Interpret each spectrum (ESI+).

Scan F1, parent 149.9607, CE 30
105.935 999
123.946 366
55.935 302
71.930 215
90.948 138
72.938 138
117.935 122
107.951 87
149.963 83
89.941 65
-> Reads as inorganic or metal-containing ion. Estimated probability 0.80. tR 23.9 min.

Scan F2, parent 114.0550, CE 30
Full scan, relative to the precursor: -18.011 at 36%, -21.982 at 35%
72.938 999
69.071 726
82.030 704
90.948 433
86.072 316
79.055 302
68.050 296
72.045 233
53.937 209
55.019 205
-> Composition C5H8NO2+; not identified further. May be an in-source fragment. tR 23.9 min.

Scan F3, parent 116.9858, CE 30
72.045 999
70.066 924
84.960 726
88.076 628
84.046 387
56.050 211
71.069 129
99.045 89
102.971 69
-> Neutral losses: CH4O to 84.960. tR 23.9 min.

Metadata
Organism or sample type: Homo sapiens
Mass spectrometer: Agilent 6545 QTOF
Preparation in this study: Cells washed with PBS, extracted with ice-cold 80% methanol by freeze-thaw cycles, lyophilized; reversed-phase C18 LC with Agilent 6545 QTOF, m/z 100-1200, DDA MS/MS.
Run details: extract: 80% methanol; strain: MDA-MB-231; genotype: control (empty vector); material: breast cancer cells; chromatography: Reversed phase; Agilent InfityLab Poroshell 120 SB-C18 (100 x 2.1mm, 2.7um)
Dataset: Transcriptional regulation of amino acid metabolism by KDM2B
